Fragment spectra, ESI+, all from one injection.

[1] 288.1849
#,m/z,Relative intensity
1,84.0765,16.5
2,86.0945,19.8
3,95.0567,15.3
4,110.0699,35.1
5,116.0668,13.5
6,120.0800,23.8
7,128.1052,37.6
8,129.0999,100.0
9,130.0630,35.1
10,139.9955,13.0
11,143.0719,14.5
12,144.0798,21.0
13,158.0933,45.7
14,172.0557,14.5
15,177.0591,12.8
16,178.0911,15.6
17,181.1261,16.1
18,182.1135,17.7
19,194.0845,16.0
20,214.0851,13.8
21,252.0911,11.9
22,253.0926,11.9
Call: No annotation. It comes off at 2.4 min.

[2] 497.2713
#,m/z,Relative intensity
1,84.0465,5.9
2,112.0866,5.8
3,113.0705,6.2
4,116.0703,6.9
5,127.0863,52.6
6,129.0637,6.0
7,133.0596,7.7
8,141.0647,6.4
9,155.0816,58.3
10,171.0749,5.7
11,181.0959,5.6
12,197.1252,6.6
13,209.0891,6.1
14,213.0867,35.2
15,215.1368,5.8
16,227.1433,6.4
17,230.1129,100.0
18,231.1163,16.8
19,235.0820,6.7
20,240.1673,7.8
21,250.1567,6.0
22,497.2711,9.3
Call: [M+H]+ of C22H36N6O7; a weak lead is CCC(C)C(NC(=O)C1CCCN1C(=O)CN)C(=O)N1CCCC1C(=O)NC(CC(N)=O)C(=O)O or something close to it. Class: Polypeptides. It comes off at 2.2 min.
Possible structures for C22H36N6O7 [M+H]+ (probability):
0.22 CCC(C)C(NC(=O)C1CCCN1C(=O)CN)C(=O)N1CCCC1C(=O)NC(CC(N)=O)C(=O)O
0.06 CC(C)CC(NC(=O)C1CCCN1C(=O)CN)C(=O)N1CCCC1C(=O)NC(CC(N)=O)C(=O)O (in silico)
0.72 other

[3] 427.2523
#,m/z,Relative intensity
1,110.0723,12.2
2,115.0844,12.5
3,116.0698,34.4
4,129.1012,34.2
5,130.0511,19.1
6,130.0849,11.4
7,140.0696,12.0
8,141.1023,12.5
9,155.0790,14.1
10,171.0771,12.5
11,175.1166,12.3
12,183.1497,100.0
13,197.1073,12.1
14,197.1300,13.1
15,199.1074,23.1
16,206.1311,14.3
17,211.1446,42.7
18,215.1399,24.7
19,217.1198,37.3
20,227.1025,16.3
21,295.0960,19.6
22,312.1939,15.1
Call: Low-mass fragments fit 141.1023 C7H13N2O+, 116.0698 C5H10NO2+. It comes off at 2.2 min.

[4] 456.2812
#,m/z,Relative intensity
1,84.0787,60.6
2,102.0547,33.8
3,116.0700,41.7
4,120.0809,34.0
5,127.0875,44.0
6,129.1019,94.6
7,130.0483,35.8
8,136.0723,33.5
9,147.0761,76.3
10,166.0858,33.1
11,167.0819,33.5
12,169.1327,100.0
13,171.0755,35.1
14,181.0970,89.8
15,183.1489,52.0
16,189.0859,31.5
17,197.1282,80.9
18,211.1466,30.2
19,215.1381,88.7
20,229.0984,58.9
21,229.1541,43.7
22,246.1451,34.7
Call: Low-mass fragments fit 171.0755 C7H11N2O3+, 147.0761 C5H11N2O3+, 120.0809 C8H10N+, 116.0700 C5H10NO2+, 102.0547 C4H8NO2+. It comes off at 2.3 min.

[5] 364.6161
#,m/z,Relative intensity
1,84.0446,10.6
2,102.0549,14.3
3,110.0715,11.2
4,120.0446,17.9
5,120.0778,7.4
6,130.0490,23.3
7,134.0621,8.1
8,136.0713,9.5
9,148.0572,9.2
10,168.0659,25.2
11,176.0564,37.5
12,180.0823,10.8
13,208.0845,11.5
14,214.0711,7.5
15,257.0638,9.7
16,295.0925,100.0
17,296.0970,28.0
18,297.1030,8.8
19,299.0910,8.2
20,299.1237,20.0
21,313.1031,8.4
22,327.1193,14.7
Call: Low-mass fragments fit 130.0490 C5H8NO3+, 102.0549 C4H8NO2+, 84.0446 C4H6NO+. It comes off at 2.0 min.

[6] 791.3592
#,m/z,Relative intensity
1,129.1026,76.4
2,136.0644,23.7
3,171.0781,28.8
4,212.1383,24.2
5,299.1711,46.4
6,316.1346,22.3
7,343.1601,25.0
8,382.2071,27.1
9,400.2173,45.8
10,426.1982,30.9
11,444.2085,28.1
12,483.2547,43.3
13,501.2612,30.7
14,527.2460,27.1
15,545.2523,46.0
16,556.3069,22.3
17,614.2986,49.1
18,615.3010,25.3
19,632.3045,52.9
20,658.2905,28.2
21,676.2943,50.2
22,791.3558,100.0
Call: Low-mass fragments fit 129.1026 C6H13N2O+. It comes off at 2.3 min.

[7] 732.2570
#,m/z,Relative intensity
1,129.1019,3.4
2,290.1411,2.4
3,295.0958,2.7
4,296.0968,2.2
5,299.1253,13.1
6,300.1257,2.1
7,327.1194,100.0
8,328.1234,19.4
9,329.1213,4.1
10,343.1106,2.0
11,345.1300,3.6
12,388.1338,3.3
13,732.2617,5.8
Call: Tentative composition C30H38N9O13+. It comes off at 2.2 min.

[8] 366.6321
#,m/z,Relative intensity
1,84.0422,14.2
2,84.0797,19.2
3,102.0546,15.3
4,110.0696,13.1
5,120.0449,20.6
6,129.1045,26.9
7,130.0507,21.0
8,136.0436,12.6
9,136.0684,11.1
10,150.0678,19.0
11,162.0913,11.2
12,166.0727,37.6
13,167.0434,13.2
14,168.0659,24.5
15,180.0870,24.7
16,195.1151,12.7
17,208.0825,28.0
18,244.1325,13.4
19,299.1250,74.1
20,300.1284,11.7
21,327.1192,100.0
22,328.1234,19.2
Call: Low-mass fragments fit 102.0546 C4H8NO2+, 84.0797 C5H10N+. It comes off at 2.2 min.

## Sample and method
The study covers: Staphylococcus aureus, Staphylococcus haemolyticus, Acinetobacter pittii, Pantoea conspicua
Instrument: maXis
Preparation in this study: 50% MeOH extraction of bacterial isolates; C18 reversed-phase UHPLC, Bruker maXis Impact QTOF, positive mode LC-MS/MS, 5 uL injection.
Extract: 50% methanol
Material: bacterial isolate extract
Method: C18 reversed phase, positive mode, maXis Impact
Project: Metabolome vs Metagenome Project
